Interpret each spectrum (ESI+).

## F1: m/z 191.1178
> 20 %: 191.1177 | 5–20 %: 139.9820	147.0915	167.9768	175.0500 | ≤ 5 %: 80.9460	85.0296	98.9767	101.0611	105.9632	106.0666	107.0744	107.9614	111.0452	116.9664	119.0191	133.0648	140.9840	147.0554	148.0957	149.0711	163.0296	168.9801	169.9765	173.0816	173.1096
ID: Ion formula probably C11H15N2O+. A better scan would help confirm this. Observed at 1.0 min.

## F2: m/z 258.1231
> 20 %: 104.1073 [C5H14NO+]	140.0681 [C5H11NNaO2+]	155.0701	258.1232 [C12H17N3NaO2+ precursor] | 5–20 %: 87.0445 [C4H7O2+]	98.9855	105.1118	123.1186	125.0015	151.0867 [C8H11N2O+]	215.0929 | ≤ 5 %: 81.0713	86.0975	88.0406	89.0608	99.0452	106.0512	111.0452	125.0612	125.1080	152.0914	172.9540	173.0221	184.0748 [C10H11NNaO+]	197.1874	203.0248	214.0631	234.9541	234.9932	240.1558
ID: Ion formula probably C12H17N3NaO2+. This ion alone may not settle the call. Observed at 1.0 min.

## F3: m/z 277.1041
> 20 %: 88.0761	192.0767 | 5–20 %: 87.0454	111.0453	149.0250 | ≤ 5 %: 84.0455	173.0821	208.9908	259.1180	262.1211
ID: Ion formula probably C10H22KO6+. This ion alone may not settle the call. Some main peaks are unassigned, so the spectrum may be mixed. Observed at 1.0 min.

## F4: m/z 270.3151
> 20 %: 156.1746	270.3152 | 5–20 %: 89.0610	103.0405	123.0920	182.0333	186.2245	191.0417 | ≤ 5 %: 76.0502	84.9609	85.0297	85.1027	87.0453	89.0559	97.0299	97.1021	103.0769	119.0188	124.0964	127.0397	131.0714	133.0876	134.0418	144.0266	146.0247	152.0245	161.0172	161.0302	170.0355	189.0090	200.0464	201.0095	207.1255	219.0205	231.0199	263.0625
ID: Ion formula probably C18H40N+. Observed at 1.0 min.

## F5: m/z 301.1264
> 20 %: 214.0586 [C9H9N3NaO2+]	301.1264 [C13H18N4NaO3+ precursor] | 5–20 %: 102.0916 [C5H12NO+]	136.0635 [C7H8N2O+•] | ≤ 5 %: 75.9621	84.0818	88.1131	104.8541	119.1060	123.1184	137.0674	148.0632	164.0581	177.0672	178.0744	215.0648	261.8454	268.8957
ID: C13H18N4NaO3+; most likely C13H18N4O3 as [M+Na]+. No structure assigned. This ion alone may not settle the call. Observed at 1.1 min.

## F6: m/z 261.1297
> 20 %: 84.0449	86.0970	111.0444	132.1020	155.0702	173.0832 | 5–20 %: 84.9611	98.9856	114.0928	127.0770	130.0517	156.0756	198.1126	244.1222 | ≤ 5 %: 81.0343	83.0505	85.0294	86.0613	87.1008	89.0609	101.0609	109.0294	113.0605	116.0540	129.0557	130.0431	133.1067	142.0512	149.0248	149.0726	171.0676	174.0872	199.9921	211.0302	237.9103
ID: Not annotated. Observed at 1.1 min.

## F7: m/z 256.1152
> 20 %: 104.1074 [C5H14NO+]	140.0682 [C5H11NNaO2+]	256.1152 [C10H19NNaO5+ precursor] | ≤ 5 %: 84.9605	85.1027	86.0977 [C5H12N+]	89.0611	97.0662	111.0443	123.1176	125.0010	151.0877	151.1131	153.8986	200.9198	215.9187	228.9147	232.9313	234.9539
ID: C10H19NNaO5+; most likely C10H19NO5 as [M+Na]+. No structure assigned. A better scan would help confirm this. Observed at 1.1 min.

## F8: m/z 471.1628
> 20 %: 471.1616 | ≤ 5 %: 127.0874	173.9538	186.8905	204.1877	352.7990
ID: Ion formula probably C20H32KO10+. This ion alone may not settle the call. Observed at 1.1 min.

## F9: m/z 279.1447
> 20 %: 88.0762 [C4H10NO+]	192.0766 [C9H10N3O2+] | 5–20 %: 136.0617	149.0235 [C8H5O3+]	193.1001	219.0797	279.1452 [C13H19N4O3+ precursor] | ≤ 5 %: 89.0612	89.0804	107.0716	120.0811 [C8H10N+]	155.0722	173.0808	174.9707	175.0531	193.0822	237.0906	262.1196
ID: C13H19N4O3+; most likely C13H18N4O3 as [M+H]+. No structure assigned. Observed at 1.1 min.

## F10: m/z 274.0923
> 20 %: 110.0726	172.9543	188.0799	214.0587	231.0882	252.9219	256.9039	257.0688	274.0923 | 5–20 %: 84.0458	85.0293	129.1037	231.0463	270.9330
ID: Ion formula probably C10H13N5NaO3+. This ion alone may not settle the call. Observed at 1.1 min.

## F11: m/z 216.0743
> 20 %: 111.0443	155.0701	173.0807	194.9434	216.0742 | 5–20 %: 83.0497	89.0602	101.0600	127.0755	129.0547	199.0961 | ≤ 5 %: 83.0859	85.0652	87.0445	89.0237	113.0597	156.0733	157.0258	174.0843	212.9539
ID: Composition C9H11N3NaO2+; not identified further. This ion alone may not settle the call. Observed at 1.1 min.

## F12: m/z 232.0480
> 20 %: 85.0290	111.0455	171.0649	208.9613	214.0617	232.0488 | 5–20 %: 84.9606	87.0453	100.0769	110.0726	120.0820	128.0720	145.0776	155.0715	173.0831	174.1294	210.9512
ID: Low-mass fragments fit 100.0769 C5H10NO+, 87.0453 C4H7O2+, 85.0290 C4H5O2+. Tentative formulas, best first: C8H11ClN3O3+, score 0.23. Observed at 1.1 min.

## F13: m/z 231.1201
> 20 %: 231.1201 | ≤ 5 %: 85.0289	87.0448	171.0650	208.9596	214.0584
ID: Ion formula probably C9H20NaO5+. A better scan would help confirm this. Observed at 1.1 min.

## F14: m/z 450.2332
> 20 %: 155.0701	173.0807	433.2064 [C20H33O10+] | 5–20 %: 111.0443 [C6H7O2+]	156.0756	217.1070 [C10H17O5+]	389.1793 [C18H29O9+]	434.2104 | ≤ 5 %: 83.0502	127.0766	390.1874	435.2187
ID: Likely 1,4,7,14,17,20-hexaoxacyclohexacosane-8,13,21,26-tetrone, O=C1CCCCC(=O)OCCOCCOC(=O)CCCCC(=O)OCCOCCO1 (C20H32O10, [M+NH4]+). Observed at 1.2 min.
Possible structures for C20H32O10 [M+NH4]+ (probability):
1,4,7,14,17,20-hexaoxacyclohexacosane-8,13,21,26-tetrone, O=C1CCCCC(=O)OCCOCCOC(=O)CCCCC(=O)OCCOCCO1 (0.74)
not listed (0.26)

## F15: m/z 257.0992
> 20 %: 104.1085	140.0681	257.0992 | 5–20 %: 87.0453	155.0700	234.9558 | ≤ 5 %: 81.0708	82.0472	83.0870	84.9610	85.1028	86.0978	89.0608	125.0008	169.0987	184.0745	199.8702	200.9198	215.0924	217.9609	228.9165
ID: Composition C10H18NaO6+; not identified further. This ion alone may not settle the call. Observed at 1.2 min.

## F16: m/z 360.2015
> 20 %: 102.0916 [C5H12NO+]	123.1169 [C9H15+]	360.2012 [C17H30NO7+ precursor] | 5–20 %: 85.0289 [C4H5O2+]	127.0391 [C6H7O3+]	140.0682	145.0494 [C6H9O4+] | ≤ 5 %: 81.0712	84.0820 [C5H10N+]	97.0297	103.0961	128.1082	159.0302	163.0626
ID: Ion formula probably C17H30NO7+. A better scan would help confirm this. Observed at 1.2 min.

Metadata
Organism: Homo sapiens
Acquired on: Q Exactive
Study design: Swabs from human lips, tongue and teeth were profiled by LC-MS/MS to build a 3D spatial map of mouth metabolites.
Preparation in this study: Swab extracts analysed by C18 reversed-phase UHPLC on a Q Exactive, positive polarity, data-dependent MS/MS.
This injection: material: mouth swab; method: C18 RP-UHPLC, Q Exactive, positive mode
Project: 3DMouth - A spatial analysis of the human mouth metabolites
